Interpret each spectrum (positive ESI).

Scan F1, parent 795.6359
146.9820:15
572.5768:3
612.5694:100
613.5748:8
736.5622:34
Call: C44H89N2NaO6P+; most likely C44H89N2O6P as [M+Na]+. No structure assigned. Class: Sphingolipids. Estimated probability 0.78. RT 22.8 min.
Peak formulas, by exact mass: 146.9820 C2H5NaO4P+; 736.5622 C41H80NNaO6P+ (C3H9N lost)

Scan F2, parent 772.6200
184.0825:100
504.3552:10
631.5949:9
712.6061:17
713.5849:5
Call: Best ion formula, uncertain: C44H87NO7P+. This scan alone may not settle the call. RT 22.8 min.

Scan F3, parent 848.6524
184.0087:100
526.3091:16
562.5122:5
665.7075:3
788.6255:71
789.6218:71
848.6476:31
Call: The ion is C50H91NO7P+. This scan alone may not settle the call. RT 22.8 min.

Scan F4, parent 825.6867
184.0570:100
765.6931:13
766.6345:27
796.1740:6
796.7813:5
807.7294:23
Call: Best ion formula, uncertain: C48H94N2O6P+. This scan alone may not settle the call. Much of the strong signal is not assigned to this ion. RT 22.9 min.

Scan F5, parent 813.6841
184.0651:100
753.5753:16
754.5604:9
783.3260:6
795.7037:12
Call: C47H94N2O6P+; most likely C47H93N2O6P as [M+H]+. No structure assigned. Class: Sphingolipids. This scan alone may not settle the call. Estimated probability 0.84. RT 22.9 min.

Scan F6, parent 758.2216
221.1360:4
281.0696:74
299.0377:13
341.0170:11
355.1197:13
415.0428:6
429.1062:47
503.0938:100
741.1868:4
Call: Likely siloxane background ion. This scan alone may not settle the call. Estimated probability 0.93. RT 22.9 min.

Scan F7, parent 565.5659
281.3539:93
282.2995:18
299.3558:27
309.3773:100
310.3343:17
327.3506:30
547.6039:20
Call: The ion is C36H73N2O2+. This scan alone may not settle the call. Much of the strong signal is not assigned to this ion. RT 22.9 min.

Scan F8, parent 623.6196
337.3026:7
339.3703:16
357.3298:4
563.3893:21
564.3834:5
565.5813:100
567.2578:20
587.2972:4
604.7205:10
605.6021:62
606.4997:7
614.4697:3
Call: Likely inorganic or metal-containing ion. This scan alone may not settle the call. Estimated probability 0.78. RT 22.9 min.

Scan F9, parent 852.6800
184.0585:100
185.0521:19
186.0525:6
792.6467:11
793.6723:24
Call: Best ion formula, uncertain: C50H95NO7P+. This scan alone may not settle the call. RT 23.0 min.

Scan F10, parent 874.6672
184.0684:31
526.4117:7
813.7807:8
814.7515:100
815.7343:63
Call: Best ion formula, uncertain: C52H93NO7P+. This scan alone may not settle the call. Much of the strong signal is not assigned to this ion. RT 23.0 min.

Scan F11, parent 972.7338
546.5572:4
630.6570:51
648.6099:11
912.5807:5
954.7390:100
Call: The ion is C54H102NO13+. This scan alone may not settle the call. Much of the strong signal is not assigned to this ion. RT 23.1 min.

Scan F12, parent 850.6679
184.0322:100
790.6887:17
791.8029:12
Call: Best ion formula, uncertain: C50H93NO7P+. RT 23.1 min.

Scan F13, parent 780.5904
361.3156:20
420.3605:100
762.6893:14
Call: Best ion formula, uncertain: C45H83NO7P+. Class: Glycerophospholipids. This scan alone may not settle the call. Estimated probability 0.84. RT 23.2 min.
Peak formulas, by exact mass: 420.3605 C23H51NO3P+

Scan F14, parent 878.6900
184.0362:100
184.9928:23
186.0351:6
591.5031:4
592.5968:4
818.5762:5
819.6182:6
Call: A weak lead: PC O-44:6, C52H94NO7P, [M+H]+. The selected precursor is its M+2 isotope peak. Estimated probability 0.62. RT 23.2 min.

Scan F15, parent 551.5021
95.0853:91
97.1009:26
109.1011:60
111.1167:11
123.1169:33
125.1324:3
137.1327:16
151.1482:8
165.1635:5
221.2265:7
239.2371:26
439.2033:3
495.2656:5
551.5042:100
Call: The ion is C35H67O4+. Class: Glycerolipids. Estimated probability 1.00. RT 23.3 min.
Peak formulas, by exact mass: 95.0853 C7H11+; 97.1009 C7H13+; 109.1011 C8H13+; 111.1167 C8H15+; 123.1169 C9H15+; 137.1327 C10H17+; 151.1482 C11H19+; 165.1635 C12H21+; 221.2265 C16H29+; 239.2371 C16H31O+; 551.5042 precursor

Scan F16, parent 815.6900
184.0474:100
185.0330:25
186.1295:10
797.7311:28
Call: Best ion formula, uncertain: C47H94N2O6P+. The selected precursor is its M+2 isotope peak. RT 23.3 min.

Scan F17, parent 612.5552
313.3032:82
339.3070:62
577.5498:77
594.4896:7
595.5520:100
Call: The ion is C37H74NO5+. This scan alone may not settle the call. Much of the strong signal is not assigned to this ion. RT 23.4 min.

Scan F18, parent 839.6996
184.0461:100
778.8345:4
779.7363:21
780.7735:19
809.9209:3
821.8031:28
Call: Best ion formula, uncertain: C49H96N2O6P+. This scan alone may not settle the call. RT 23.4 min.

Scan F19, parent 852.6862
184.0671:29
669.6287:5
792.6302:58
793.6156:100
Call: Best ion formula, uncertain: C50H95NO7P+. This scan alone may not settle the call. RT 23.5 min.

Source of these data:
Acquired on: LTQ Velos ETD
Preparation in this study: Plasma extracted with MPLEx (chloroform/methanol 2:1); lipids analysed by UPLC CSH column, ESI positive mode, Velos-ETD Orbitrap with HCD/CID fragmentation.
Method: LC-MS/MS lipidomics, positive mode
Run type: pooled QC
Title: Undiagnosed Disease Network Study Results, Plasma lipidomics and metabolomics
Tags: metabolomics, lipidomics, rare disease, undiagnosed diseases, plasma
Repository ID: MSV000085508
